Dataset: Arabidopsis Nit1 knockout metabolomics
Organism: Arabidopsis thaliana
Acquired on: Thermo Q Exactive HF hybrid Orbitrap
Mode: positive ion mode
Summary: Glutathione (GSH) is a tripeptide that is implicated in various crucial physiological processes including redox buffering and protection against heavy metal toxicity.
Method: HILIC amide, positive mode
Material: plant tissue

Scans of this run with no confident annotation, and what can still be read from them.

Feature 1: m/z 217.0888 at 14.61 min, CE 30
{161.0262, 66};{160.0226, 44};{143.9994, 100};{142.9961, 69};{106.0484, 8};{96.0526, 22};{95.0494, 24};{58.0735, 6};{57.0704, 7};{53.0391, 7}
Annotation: Reads as magnesium adduct ion (MgC4H16N3O4Na+). (p = 0.55)

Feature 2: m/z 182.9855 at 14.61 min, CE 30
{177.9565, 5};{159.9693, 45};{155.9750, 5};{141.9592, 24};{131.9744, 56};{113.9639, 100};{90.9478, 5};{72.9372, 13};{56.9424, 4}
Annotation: Reads as inorganic or metal-containing ion. (p = 0.80)

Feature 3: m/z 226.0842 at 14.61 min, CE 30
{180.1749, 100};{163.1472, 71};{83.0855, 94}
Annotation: Ion formula C9H17KNO3+; adduct and structure open. Another ion of the same compound would help confirm this.

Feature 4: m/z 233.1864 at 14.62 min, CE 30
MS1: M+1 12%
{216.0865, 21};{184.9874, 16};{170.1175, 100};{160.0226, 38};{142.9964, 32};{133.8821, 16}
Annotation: Tentative composition C11H25N2O3+. Some main peaks are unassigned, so the spectrum may be mixed.

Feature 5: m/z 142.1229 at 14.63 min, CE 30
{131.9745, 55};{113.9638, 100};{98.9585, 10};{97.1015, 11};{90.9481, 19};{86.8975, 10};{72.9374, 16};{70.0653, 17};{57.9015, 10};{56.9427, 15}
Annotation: Ion formula C8H16NO+; adduct and structure open. May be an in-source fragment. Some main peaks are unassigned, so the spectrum may be mixed. The spectrum may be mixed.

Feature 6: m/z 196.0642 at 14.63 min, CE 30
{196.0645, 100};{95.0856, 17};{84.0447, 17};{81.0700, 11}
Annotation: Tentative composition C6H14NO4S+. This scan alone may not settle the call. (p = 0.87) The spectrum may be mixed.
Peak formulas, by exact mass: 81.0700 = C6H9+; 84.0447 = C4H6NO+; 196.0645 = precursor

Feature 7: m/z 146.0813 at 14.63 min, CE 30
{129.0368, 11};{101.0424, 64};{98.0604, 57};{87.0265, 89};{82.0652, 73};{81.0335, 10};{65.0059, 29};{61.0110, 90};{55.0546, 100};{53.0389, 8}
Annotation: Tentatively N-Isobutyrylglycine, CC(C)C(=O)NCC(=O)O or a related isomer (C6H11NO3, [M+H]+). The spectrum may be mixed.

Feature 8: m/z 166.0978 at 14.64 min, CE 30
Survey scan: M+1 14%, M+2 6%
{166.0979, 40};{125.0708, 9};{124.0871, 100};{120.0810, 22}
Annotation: Ion C8H12N3O+, likely [M+H]+ of C8H11N3O; structure open. (p = 0.86).
Peak formulas, by exact mass: 124.0871 = C6H10N3+ (C2H2O lost); 125.0708 = C6H9N2O+ (C2H3N lost); 166.0979 = precursor
